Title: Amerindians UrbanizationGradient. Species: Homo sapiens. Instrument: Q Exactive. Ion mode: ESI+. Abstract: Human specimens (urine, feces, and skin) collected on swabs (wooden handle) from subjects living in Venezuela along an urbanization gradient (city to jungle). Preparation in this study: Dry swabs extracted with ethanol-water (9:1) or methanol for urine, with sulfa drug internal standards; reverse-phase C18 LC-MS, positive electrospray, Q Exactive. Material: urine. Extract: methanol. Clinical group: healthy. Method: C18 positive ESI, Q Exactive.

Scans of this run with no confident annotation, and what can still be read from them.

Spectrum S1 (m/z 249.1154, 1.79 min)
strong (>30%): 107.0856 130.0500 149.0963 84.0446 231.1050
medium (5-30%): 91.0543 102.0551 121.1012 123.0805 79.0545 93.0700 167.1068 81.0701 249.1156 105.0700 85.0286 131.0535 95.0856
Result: Mass differences fit H2O to 231.1050. By mass alone: 121.1012 C9H13+, 107.0856 C8H11+, 105.0700 C8H9+, 95.0856 C7H11+, 93.0700 C7H9+, 91.0543 C7H7+, 85.0286 C4H5O2+, 81.0701 C6H9+, 79.0545 C6H7+.

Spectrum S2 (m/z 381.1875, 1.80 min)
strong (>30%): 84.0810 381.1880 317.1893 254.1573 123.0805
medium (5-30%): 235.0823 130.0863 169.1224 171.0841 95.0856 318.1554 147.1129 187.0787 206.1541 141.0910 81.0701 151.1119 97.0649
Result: By mass alone: 151.1119 C10H15O+, 147.1129 C6H15N2O2+, 130.0863 C6H12NO2+, 123.0805 C8H11O+, 97.0649 C6H9O+, 95.0856 C7H11+, 84.0810 C5H10N+, 81.0701 C6H9+. Tentative formulas, best first: C16H33N2O4S2+ 0.36.

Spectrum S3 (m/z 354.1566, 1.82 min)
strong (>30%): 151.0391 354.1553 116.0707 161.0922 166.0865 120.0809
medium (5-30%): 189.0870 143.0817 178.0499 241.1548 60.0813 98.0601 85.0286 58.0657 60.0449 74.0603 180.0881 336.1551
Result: Ion formula probably C17H24NO7+. A better scan would help confirm this.
Chance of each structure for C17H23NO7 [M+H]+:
COc1cc(C(=O)CC(=O)OC(CC(=O)[O-])C[N+](C)(C)C)ccc1O (in silico) 10%
none of these 90%
Fragment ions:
58.0657: C3H8N+
60.0449: C2H6NO+
60.0813: C3H10N+
74.0603: C3H8NO+
85.0286: C4H5O2+
98.0601: C5H8NO+
116.0707: C5H10NO2+
120.0809: C8H10N+
151.0391: C8H7O3+
166.0865: C9H12NO2+ (C8H12O5 lost)
178.0499: C9H8NO3+ (C8H16O4 lost)
354.1553: C17H24NO7+ precursor

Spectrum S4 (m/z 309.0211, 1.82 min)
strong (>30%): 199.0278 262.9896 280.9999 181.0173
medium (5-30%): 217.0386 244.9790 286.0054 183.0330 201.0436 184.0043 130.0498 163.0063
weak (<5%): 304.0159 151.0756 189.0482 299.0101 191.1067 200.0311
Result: Reads as calcium adduct ion (CaC11H13N2O4S+).

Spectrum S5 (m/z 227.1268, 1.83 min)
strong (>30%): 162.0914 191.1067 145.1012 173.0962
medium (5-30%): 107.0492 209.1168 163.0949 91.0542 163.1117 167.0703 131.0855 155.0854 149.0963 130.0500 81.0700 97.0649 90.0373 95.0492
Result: Ion C12H19O4+, likely [M+H]+ of C12H18O4; structure open.
Fragment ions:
81.0700: C6H9+ (C6H10O4 lost)
91.0542: C7H7+ (C5H12O4 lost)
95.0492: C6H7O+ (C6H12O3 lost)
97.0649: C6H9O+ (C6H10O3 lost)
107.0492: C7H7O+ (C5H12O3 lost)
131.0855: C10H11+ (C2H8O4 lost)
145.1012: C11H13+ (CH6O4 lost)
149.0963: C10H13O+ (C2H6O3 lost)
155.0854: C12H11+ (H8O4 lost)
163.1117: C11H15O+ (CH2O2 + H2O lost)
167.0703: C9H11O3+ (C3H8O lost)
173.0962: C12H13O+ (3 H2O lost)
191.1067: C12H15O2+ (2 H2O lost)
209.1168: C12H17O3+ (H2O lost)

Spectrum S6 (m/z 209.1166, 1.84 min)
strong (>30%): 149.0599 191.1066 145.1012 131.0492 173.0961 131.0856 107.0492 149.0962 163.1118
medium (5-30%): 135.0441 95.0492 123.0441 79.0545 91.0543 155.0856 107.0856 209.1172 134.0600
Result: Mass differences fit H2O to 191.1066, 2 H2O to 173.0961, C2H4O2 to 149.0962, CH2O2 + H2O to 145.1012. By mass alone: 163.1118 C11H15O+, 149.0962 C10H13O+, 145.1012 C11H13+, 131.0856 C10H11+, 123.0441 C7H7O2+, 107.0856 C8H11+, 107.0492 C7H7O+, 95.0492 C6H7O+, 91.0543 C7H7+, 79.0545 C6H7+.

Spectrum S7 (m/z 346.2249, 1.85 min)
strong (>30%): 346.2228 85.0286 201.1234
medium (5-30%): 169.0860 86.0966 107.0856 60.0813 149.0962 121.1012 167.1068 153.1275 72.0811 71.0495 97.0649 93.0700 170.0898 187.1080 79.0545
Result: Ion formula probably C17H32NO6+.
Fragment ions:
60.0813: C3H10N+
71.0495: C4H7O+
72.0811: C4H10N+
79.0545: C6H7+
85.0286: C4H5O2+
86.0966: C5H12N+
93.0700: C7H9+
97.0649: C6H9O+
107.0856: C8H11+
121.1012: C9H13+
149.0962: C10H13O+ (C7H19NO5 lost)
153.1275: C10H17O+ (C7H15NO5 lost)
167.1068: C10H15O2+ (C7H17NO4 lost)
169.0860: C9H13O3+ (C8H19NO3 lost)
346.2228: C17H32NO6+ precursor

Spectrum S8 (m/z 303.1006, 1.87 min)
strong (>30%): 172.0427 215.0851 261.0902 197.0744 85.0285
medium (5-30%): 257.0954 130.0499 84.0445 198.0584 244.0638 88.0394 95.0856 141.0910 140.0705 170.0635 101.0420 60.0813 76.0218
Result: Ion C12H19N2O5S+, likely [M+H]+ of C12H18N2O5S; structure open. Likely class: Carboxylic acids and derivatives.
Fragment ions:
60.0813: C3H10N+
76.0218: C2H6NS+
84.0445: C4H6NO+
85.0285: C4H5O2+
88.0394: C3H6NO2+
95.0856: C7H11+
101.0420: C5H9S+
130.0499: C5H8NO3+ (C7H11NO2S lost)
140.0705: C7H10NO2+ (C5H9NO3S lost)
141.0910: C8H13O2+ (C4H6N2O3S lost)
170.0635: C8H12NOS+ (C4H7NO4 lost)
172.0427: C7H10NO2S+ (C5H9NO3 lost)
197.0744: C9H13N2OS+ (C3H6O4 lost)
198.0584: C9H12NO2S+ (C3H7NO3 lost)
215.0851: C9H15N2O2S+ (C3H4O3 lost)
244.0638: C10H14NO4S+ (C2H5NO lost)
257.0954: C11H17N2O3S+ (CH2O2 lost)
261.0902: C10H17N2O4S+ (C2H2O lost)

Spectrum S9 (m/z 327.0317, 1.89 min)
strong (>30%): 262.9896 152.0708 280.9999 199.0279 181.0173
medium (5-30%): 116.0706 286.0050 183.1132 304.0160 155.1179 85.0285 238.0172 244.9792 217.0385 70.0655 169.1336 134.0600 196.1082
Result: By mass alone: 116.0706 C5H10NO2+, 85.0285 C4H5O2+, 70.0655 C4H8N+.

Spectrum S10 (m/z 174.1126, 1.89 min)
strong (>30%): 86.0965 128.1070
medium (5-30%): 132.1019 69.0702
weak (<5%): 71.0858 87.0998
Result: [M+H]+ of C8H15NO3; a weak lead is N-acetyl-l-leucine, CC(=O)NC(CC(C)C)C(=O)O or something close to it. Likely class: Carboxylic acids and derivatives.
Chance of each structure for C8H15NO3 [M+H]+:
N-acetyl-l-leucine, CC(=O)NC(CC(C)C)C(=O)O 63%
N-Acetyl-allo-isoleucine, CCC(C)C(NC(C)=O)C(=O)O 6%
N-acetyl-d-norleucine, CCCCC(NC(C)=O)C(=O)O 6%
none of these 25%
Fragment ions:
69.0702: C5H9+ (C3H7NO3 lost)
86.0965: C5H12N+ (C3H4O3 lost)
128.1070: C7H14NO+ (CH2O2 lost)
132.1019: C6H14NO2+ (C2H2O lost)

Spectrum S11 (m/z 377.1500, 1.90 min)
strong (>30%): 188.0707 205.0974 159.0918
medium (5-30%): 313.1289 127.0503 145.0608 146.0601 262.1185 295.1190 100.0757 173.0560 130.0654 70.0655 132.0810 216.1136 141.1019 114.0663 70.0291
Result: By mass alone: 173.0560 C6H9N2O4+, 159.0918 C10H11N2+, 145.0608 C5H9N2O3+, 132.0810 C9H10N+, 130.0654 C9H8N+, 127.0503 C5H7N2O2+, 114.0663 C4H8N3O+, 100.0757 C5H10NO+, 70.0655 C4H8N+, 70.0291 C3H4NO+. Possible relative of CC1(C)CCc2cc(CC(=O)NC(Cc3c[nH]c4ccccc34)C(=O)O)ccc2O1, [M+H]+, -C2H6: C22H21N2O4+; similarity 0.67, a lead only.

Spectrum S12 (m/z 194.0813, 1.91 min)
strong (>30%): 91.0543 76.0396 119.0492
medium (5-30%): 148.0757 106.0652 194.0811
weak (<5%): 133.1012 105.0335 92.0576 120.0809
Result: [M+H]+ of C10H11NO3, probably Phenylacetylglycine, O=C(O)CNC(=O)Cc1ccccc1. Likely class: Carboxylic acids and derivatives.
Chance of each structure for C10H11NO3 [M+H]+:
Phenylacetylglycine, O=C(O)CNC(=O)Cc1ccccc1 89%
none of these 11%
Fragment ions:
76.0396: C2H6NO2+ (C8H6O lost)
91.0543: C7H7+ benzyl/tropylium
106.0652: C7H8N+ (C3H4O3 lost)
119.0492: C8H7O+ (C2H5NO2 lost)
148.0757: C9H10NO+ (CH2O2 lost)
194.0811: C10H12NO3+ precursor

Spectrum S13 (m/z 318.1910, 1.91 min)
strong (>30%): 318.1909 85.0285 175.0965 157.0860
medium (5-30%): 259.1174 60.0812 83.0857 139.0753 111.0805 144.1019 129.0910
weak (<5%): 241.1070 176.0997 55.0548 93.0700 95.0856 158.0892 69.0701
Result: Tentatively the lipid CAR 8:1;O2 (C15H27NO6, [M+H]+).
Fragment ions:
60.0812: C3H10N+
83.0857: C6H11+
85.0285: C4H5O2+
111.0805: C7H11O+
129.0910: C7H13O2+ (C8H15NO4 lost)
139.0753: C8H11O2+ (C7H17NO4 lost)
144.1019: C7H14NO2+ (C8H14O4 lost)
157.0860: C8H13O3+ (C7H15NO3 lost)
175.0965: C8H15O4+ (C7H13NO2 lost)
241.1070: C12H17O5+ (C3H11NO lost)
259.1174: C12H19O6+ (C3H9N lost)
318.1909: C15H28NO6+ precursor

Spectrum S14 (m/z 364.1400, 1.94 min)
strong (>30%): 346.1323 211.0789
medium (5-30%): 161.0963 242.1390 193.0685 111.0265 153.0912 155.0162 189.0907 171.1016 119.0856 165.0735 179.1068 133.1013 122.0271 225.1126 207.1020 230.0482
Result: By mass alone: 133.1013 C10H13+, 119.0856 C9H11+.

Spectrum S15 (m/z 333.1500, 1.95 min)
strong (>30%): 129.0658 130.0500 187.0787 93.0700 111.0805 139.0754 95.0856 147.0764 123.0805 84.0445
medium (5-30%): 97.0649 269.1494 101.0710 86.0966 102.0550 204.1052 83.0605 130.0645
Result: By mass alone: 130.0645 C9H8N+, 130.0500 C5H8NO3+, 129.0658 C5H9N2O2+, 111.0805 C7H11O+, 102.0550 C4H8NO2+, 101.0710 C4H9N2O+, 97.0649 C6H9O+, 95.0856 C7H11+, 93.0700 C7H9+, 86.0966 C5H12N+, 84.0445 C4H6NO+, 83.0605 C4H7N2+.

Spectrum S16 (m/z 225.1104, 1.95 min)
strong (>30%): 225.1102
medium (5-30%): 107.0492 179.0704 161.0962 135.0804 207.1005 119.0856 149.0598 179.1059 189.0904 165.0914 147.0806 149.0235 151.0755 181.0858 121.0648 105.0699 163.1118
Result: Mass differences fit H2O to 207.1005, 2 H2O to 189.0904, CH2O2 to 179.1059. By mass alone: 121.0648 C8H9O+, 119.0856 C9H11+, 107.0492 C7H7O+, 105.0699 C8H9+.

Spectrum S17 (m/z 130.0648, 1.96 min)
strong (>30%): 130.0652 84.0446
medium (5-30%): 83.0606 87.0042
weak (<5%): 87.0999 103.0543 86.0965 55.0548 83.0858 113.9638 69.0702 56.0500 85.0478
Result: Ion formula probably C9H8N+. Another ion of the same compound would help confirm this.

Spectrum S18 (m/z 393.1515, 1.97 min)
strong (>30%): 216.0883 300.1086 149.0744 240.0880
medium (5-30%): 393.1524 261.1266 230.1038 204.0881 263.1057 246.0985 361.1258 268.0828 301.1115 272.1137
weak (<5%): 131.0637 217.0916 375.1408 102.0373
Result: [M+H]+ of C16H20N6O6; best candidate, uncertain: COC(=O)NC(C(=O)OC)C(O)Cc1c(C)nc2n(C)c3nc[nH]c3c(=O)n12.
Chance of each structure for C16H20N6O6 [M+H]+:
COC(=O)NC(C(=O)OC)C(O)Cc1c(C)nc2n(C)c3nc[nH]c3c(=O)n12 65%
COC(=O)NC(CC(O)c1c(C)nc2n(C)c3nc[nH]c3c(=O)n12)C(=O)OC (in silico) 3%
none of these 32%
Fragment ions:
204.0881: C9H10N5O+ (C7H11NO5 lost)
216.0883: C10H10N5O+ (C6H11NO5 lost)
230.1038: C11H12N5O+ (C5H9NO5 lost)
300.1086: C14H14N5O3+ (C2H7NO3 lost)
361.1258: C15H17N6O5+ (CH4O lost)
375.1408: C16H19N6O5+ (H2O lost)
393.1524: C16H21N6O6+ precursor

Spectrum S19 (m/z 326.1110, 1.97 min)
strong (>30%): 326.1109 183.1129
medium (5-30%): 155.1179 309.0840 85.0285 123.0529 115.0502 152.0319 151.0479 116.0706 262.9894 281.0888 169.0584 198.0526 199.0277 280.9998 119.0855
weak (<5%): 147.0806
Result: Ion C15H17N3NaO4+, likely [M+Na]+ of C15H17N3O4; structure open. A better scan would help confirm this.
Chance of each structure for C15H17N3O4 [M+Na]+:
indol-3-ylacetylglutamine, NC(=O)CCC(NC(=O)Cc1c[nH]c2ccccc12)C(=O)O 32%
none of these 68%
Fragment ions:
85.0285: C4H5O2+
115.0502: C4H7N2O2+
116.0706: C5H10NO2+
119.0855: C9H11+
123.0529: C4H8N2NaO+
147.0806: C10H11O+ (C5H6N3NaO3 lost)
151.0479: C5H8N2NaO2+ (C10H9NO2 lost)
152.0319: C5H7NNaO3+ (C10H10N2O lost)
169.0584: C5H10N2NaO3+ (C10H7NO lost)
183.1129: C9H15N2O2+ (C6H2NNaO2 lost)
198.0526: C10H9NNaO2+ (C5H8N2O2 lost)
281.0888: C14H14N2NaO3+ (CH3NO lost)
309.0840: C15H14N2NaO4+ (NH3 lost)
326.1109: C15H17N3NaO4+ precursor

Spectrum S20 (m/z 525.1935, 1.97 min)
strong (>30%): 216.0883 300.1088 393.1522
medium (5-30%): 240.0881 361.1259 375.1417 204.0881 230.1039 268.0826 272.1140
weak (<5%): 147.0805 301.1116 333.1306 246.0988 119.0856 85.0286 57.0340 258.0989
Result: [M+H]+ of C21H28N6O10; best candidate, uncertain: COC(=O)NC(C(=O)OC)C(O)Cc1c(C)nc2n(C)c3c(ncn3C3OC(CO)C(O)C3O)c(=O)n12.
Chance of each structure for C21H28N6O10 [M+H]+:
COC(=O)NC(C(=O)OC)C(O)Cc1c(C)nc2n(C)c3c(ncn3C3OC(CO)C(O)C3O)c(=O)n12 59%
none of these 41%
Fragment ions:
57.0340: C3H5O+
85.0286: C4H5O2+
119.0856: C9H11+
147.0805: C10H11O+
204.0881: C9H10N5O+
216.0883: C10H10N5O+
230.1039: C11H12N5O+
246.0988: C11H12N5O2+
393.1522: C16H21N6O6+ (C5H8O4 lost)

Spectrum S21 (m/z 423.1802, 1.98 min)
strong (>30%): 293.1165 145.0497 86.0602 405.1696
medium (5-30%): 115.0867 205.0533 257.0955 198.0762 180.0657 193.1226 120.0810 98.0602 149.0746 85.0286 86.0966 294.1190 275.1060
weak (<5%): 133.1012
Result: [M+H]+ of C17H30N2O8S; best candidate, uncertain: CC(C)(CO)C(O)C(=O)NCCC(=O)NCCSC(=O)CC(O)CCC(=O)O.
Chance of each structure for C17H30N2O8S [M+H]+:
CC(C)(CO)C(O)C(=O)NCCC(=O)NCCSC(=O)CC(O)CCC(=O)O 65%
none of these 35%
Fragment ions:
85.0286: C4H5O2+
86.0602: C4H8NO+
86.0966: C5H12N+
98.0602: C5H8NO+
115.0867: C5H11N2O+
120.0810: C8H10N+
133.1012: C10H13+
145.0497: C6H9O4+
149.0746: C5H13N2OS+
180.0657: C9H10NO3+
193.1226: C12H17O2+
198.0762: C9H12NO4+
205.0533: C8H13O4S+
257.0955: C11H17N2O3S+ (C6H14O5 lost)
275.1060: C11H19N2O4S+ (C6H12O4 lost)
293.1165: C11H21N2O5S+ (C6H10O3 lost)
405.1696: C17H29N2O7S+ (H2O lost)

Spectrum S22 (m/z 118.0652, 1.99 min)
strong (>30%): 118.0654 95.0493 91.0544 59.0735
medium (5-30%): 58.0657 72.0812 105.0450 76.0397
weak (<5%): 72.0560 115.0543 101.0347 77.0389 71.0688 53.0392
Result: The ion is C8H8N+.

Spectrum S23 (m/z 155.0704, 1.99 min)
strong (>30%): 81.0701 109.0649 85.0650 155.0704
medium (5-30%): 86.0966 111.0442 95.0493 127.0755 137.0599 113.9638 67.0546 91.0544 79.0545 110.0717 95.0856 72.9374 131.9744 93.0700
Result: Mass differences fit CO to 127.0755, CH2O2 to 109.0649, C2H4O2 to 95.0493, C2H2O3 to 81.0701. By mass alone: 127.0755 C7H11O2+, 111.0442 C6H7O2+, 109.0649 C7H9O+, 95.0856 C7H11+, 95.0493 C6H7O+, 93.0700 C7H9+, 91.0544 C7H7+, 85.0650 C5H9O+, 81.0701 C6H9+, 79.0545 C6H7+, 67.0546 C5H7+.

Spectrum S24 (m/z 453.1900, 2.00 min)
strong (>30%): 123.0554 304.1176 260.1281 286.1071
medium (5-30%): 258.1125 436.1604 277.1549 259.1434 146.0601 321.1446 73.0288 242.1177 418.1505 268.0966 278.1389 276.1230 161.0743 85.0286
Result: Tentative formulas, best first: C18H33N2O9S+ 0.82. If C18H33N2O9S+: main product ions: 321.1446 C16H21N2O5+, 304.1176 C16H18NO5+, 286.1071 C16H16NO4+, 278.1389 C15H20NO4+, 277.1549 C15H21N2O3+, 276.1230 C15H18NO4+, 260.1281 C15H18NO3+, 259.1434 C15H19N2O2+, 258.1125 C15H16NO3+, 242.1177 C15H16NO2+, 161.0743 C6H13N2OS+, 146.0601 C9H8NO+, 123.0554 C6H7N2O+, 85.0286 C4H5O2+, 73.0288 C3H5O2+.

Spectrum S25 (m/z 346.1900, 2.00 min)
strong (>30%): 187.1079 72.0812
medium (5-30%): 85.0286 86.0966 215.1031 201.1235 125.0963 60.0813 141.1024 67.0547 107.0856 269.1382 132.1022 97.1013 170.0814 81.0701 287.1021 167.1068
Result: By mass alone: 170.0814 C8H12NO3+, 141.1024 C7H13N2O+, 132.1022 C6H14NO2+, 125.0963 C8H13O+, 107.0856 C8H11+, 97.1013 C7H13+, 86.0966 C5H12N+, 85.0286 C4H5O2+, 81.0701 C6H9+, 72.0812 C4H10N+, 67.0547 C5H7+, 60.0813 C3H10N+.
